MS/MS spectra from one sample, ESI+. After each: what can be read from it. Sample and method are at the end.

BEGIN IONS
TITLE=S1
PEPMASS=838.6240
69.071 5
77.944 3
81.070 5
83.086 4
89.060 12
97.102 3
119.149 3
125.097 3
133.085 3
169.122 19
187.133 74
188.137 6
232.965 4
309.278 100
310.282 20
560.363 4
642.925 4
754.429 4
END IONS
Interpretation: Low-mass fragments fit 89.060 C4H9O2+, 69.071 C5H9+. Eluted at 19.8 min.

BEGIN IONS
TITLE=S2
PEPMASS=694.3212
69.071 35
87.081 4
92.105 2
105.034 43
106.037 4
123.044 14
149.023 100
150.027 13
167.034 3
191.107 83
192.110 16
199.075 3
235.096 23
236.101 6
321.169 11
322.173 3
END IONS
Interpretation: Ion C38H48NO11+, likely [M+NH4]+ of C38H44O11; structure open. (p = 0.81). Eluted at 19.1 min.
Assigned peaks: 235.096 = C13H15O4+ | 191.107 = C12H15O2+ | 149.023 = C8H5O3+ | 123.044 = C7H7O2+ | 105.034 = C7H5O+ | 69.071 = C5H9+

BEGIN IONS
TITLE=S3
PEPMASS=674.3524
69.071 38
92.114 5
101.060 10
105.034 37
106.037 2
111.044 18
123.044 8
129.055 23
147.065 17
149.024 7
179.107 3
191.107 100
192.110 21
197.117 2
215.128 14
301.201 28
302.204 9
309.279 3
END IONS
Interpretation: Low-mass fragments fit 129.055 C6H9O3+, 111.044 C6H7O2+, 101.060 C5H9O2+, 69.071 C5H9+. Eluted at 19.0 min.

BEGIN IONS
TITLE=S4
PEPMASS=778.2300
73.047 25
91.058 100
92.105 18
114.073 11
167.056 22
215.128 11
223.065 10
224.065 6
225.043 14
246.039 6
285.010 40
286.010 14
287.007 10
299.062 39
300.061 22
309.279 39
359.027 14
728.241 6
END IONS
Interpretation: Likely siloxane background ion. (p = 0.95). Eluted at 18.9 min.

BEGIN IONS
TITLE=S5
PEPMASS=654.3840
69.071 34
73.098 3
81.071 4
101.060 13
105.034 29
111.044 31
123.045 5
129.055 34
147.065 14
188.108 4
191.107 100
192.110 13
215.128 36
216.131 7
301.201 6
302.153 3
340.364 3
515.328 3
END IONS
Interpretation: Ion formula probably C34H56NO11+. (p = 0.51). Eluted at 18.9 min.
Assigned peaks: 301.201 = C16H29O5+ | 215.128 = C11H19O4+ | 191.107 = C12H15O2+ | 147.065 = C6H11O4+ | 129.055 = C6H9O3+ | 123.045 = C7H7O2+ | 111.044 = C6H7O2+ | 105.034 = C7H5O+ | 101.060 = C5H9O2+ | 69.071 = C5H9+

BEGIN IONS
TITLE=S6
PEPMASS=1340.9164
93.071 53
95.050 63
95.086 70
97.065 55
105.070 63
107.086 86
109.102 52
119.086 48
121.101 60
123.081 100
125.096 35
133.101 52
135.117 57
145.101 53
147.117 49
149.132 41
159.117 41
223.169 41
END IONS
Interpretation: Ion formula probably C73H130NO20+. (p = 0.56). Eluted at 19.6 min.
Assigned peaks: 159.117 = C12H15+ | 149.132 = C11H17+ | 147.117 = C11H15+ | 145.101 = C11H13+ | 135.117 = C10H15+ | 133.101 = C10H13+ | 125.096 = C8H13O+ | 123.081 = C8H11O+ | 121.101 = C9H13+ | 119.086 = C9H11+ | 109.102 = C8H13+ | 107.086 = C8H11+ | 105.070 = C8H9+ | 97.065 = C6H9O+ | 95.086 = C7H11+ | 95.050 = C6H7O+ | 93.071 = C7H9+

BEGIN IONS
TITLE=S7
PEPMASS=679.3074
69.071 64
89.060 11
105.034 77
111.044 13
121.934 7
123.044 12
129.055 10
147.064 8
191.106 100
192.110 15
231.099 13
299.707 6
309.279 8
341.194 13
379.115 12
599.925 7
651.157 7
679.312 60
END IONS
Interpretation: Low-mass fragments fit 111.044 C6H7O2+, 89.060 C4H9O2+, 69.071 C5H9+. Eluted at 19.0 min.

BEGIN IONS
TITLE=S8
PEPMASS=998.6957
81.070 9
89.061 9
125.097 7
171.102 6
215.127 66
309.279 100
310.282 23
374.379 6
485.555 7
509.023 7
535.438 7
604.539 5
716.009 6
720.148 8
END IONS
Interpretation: Ion C51H100NO17+, likely [M+NH4]+ of C51H96O17; structure open. Eluted at 19.1 min.

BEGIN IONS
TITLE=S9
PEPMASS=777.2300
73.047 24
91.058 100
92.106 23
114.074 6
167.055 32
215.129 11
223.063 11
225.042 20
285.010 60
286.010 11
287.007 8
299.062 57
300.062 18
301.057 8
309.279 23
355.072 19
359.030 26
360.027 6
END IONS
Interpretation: Likely siloxane background ion. (p = 0.95). Eluted at 18.9 min.

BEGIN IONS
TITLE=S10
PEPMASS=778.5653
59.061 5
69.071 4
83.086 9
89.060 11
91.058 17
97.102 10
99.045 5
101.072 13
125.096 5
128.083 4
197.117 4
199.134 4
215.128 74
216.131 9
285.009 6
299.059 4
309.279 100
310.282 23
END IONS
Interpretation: Low-mass fragments fit 101.072 C4H9N2O+, 97.102 C7H13+, 89.060 C4H9O2+, 83.086 C6H11+. Eluted at 19.1 min.

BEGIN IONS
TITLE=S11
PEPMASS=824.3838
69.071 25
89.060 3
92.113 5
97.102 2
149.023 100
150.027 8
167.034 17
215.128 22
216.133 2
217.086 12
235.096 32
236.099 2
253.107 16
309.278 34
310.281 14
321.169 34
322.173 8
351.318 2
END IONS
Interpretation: Ion C44H58NO14+, likely [M+NH4]+ of C44H54O14; structure open. (p = 0.71). Eluted at 18.8 min.
Assigned peaks: 321.169 = C18H25O5+ | 253.107 = C13H17O5+ | 217.086 = C13H13O3+ | 215.128 = C11H19O4+ | 167.034 = C8H7O4+ | 149.023 = C8H5O3+ | 69.071 = C5H9+

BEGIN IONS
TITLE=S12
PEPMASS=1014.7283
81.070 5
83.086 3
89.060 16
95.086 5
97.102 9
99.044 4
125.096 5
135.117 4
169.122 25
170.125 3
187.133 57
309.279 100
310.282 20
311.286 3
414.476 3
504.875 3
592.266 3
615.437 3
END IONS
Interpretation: Low-mass fragments fit 97.102 C7H13+, 89.060 C4H9O2+, 81.070 C6H9+. Commonly read as 89.060 (polyethylene glycol unit), though other structures fit. Eluted at 18.7 min.

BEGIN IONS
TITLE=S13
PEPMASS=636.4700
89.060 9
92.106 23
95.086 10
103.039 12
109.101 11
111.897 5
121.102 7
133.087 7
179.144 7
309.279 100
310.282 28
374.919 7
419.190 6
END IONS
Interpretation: Low-mass fragments fit 133.087 C6H13O3+, 121.102 C9H13+, 109.101 C8H13+, 103.039 C4H7O3+, 95.086 C7H11+, 89.060 C4H9O2+. Eluted at 18.9 min.

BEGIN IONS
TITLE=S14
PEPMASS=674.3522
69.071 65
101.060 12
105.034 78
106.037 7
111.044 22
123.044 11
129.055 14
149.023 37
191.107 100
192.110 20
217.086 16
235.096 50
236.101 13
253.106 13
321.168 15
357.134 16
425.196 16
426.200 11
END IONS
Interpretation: Low-mass fragments fit 101.060 C5H9O2+, 69.071 C5H9+. Eluted at 19.7 min.

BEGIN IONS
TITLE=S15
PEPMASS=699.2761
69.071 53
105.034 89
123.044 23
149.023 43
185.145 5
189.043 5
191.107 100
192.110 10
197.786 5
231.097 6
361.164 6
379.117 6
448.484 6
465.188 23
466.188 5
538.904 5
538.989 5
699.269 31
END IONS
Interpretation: Ion C38H44NaO11+, likely [M+Na]+ of C38H44O11; structure open. This ion alone may not settle the call. (p = 0.78). Eluted at 19.0 min.
Assigned peaks: 465.188 = C25H30NaO7+ | 379.117 = C20H20NaO6+ | 191.107 = C12H15O2+ | 149.023 = C8H5O3+ | 123.044 = C7H7O2+ | 105.034 = C7H5O+ | 69.071 = C5H9+

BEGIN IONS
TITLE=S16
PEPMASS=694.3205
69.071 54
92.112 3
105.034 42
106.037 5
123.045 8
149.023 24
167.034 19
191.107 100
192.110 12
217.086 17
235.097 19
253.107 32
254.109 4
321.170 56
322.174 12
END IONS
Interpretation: Ion C38H48NO11+, likely [M+NH4]+ of C38H44O11; structure open. A better scan would help confirm this. (p = 0.78). Eluted at 19.6 min.
Assigned peaks: 321.170 = C18H25O5+ | 235.097 = C13H15O4+ | 217.086 = C13H13O3+ | 191.107 = C12H15O2+ | 167.034 = C8H7O4+ | 149.023 = C8H5O3+ | 123.045 = C7H7O2+ | 105.034 = C7H5O+ | 69.071 = C5H9+

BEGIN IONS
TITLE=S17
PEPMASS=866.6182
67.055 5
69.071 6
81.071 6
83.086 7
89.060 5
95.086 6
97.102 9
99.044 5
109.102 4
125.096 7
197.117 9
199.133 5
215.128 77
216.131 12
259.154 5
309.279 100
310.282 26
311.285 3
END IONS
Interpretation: Low-mass fragments fit 125.096 C8H13O+, 97.102 C7H13+, 95.086 C7H11+, 89.060 C4H9O2+, 83.086 C6H11+, 81.071 C6H9+, 69.071 C5H9+. Eluted at 18.8 min.

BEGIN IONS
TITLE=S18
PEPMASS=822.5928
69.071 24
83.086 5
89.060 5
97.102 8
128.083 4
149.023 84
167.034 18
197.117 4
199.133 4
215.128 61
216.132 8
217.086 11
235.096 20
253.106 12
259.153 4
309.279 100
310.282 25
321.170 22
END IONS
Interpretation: Low-mass fragments fit 97.102 C7H13+, 69.071 C5H9+. Eluted at 18.8 min.

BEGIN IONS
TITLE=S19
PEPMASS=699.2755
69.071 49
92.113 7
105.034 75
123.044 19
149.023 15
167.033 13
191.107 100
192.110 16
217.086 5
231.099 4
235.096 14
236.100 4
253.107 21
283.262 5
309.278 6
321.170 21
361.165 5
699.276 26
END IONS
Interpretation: Ion C38H44NaO11+, likely [M+Na]+ of C38H44O11; structure open. This ion alone may not settle the call. (p = 0.73). Eluted at 19.6 min.
Assigned peaks: 699.276 = C38H44NaO11+ (precursor) | 361.165 = C20H25O6+ | 321.170 = C18H25O5+ | 253.107 = C11H18NaO5+ | 191.107 = C12H15O2+ | 149.023 = C8H5O3+ | 123.044 = C7H7O2+ | 105.034 = C7H5O+ | 69.071 = C5H9+

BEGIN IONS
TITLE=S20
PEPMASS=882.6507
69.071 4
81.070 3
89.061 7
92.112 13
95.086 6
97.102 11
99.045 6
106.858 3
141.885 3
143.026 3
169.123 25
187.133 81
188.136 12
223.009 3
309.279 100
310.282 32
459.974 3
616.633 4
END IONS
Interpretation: Low-mass fragments fit 169.123 C10H17O2+, 99.045 C5H7O2+, 97.102 C7H13+, 95.086 C7H11+, 89.061 C4H9O2+. Eluted at 19.5 min.

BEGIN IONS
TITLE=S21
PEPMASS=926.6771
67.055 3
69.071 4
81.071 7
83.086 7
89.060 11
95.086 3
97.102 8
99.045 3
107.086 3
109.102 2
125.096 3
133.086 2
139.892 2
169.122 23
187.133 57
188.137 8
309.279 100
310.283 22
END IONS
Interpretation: Low-mass fragments fit 97.102 C7H13+, 89.060 C4H9O2+, 83.086 C6H11+, 81.071 C6H9+. Eluted at 19.3 min.

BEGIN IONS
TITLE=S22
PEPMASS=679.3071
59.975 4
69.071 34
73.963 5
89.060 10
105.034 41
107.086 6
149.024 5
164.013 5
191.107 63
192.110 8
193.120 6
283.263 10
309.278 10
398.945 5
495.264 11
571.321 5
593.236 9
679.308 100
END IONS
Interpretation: Low-mass fragments fit 107.086 C8H11+, 89.060 C4H9O2+, 69.071 C5H9+. Commonly read as 89.060 (polyethylene glycol unit), though other structures fit. Eluted at 19.7 min.

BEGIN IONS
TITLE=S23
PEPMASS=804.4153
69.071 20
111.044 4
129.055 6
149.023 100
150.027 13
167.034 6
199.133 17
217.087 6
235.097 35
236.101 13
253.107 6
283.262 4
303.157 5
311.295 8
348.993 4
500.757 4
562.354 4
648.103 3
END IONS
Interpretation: Low-mass fragments fit 129.055 C6H9O3+, 69.071 C5H9+. Eluted at 18.8 min.

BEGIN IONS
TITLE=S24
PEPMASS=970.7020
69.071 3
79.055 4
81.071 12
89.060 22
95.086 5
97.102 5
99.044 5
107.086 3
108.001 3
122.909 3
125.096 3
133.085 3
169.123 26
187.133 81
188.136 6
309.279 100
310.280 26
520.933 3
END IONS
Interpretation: Low-mass fragments fit 99.044 C5H7O2+, 89.060 C4H9O2+, 81.071 C6H9+. Commonly read as 89.060 (polyethylene glycol unit), though other structures fit. Eluted at 19.0 min.

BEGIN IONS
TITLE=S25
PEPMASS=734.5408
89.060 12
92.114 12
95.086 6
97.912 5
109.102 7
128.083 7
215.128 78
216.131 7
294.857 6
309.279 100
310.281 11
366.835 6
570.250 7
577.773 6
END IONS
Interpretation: Low-mass fragments fit 109.102 C8H13+, 95.086 C7H11+, 89.060 C4H9O2+. Eluted at 19.4 min.

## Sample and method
Sample origin: Theonella swinhoei
Instrument: Q Exactive
Preparation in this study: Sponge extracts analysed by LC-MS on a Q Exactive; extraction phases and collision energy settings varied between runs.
Material: sponge tissue
Study: Theonella swinhoei (white chemotype)
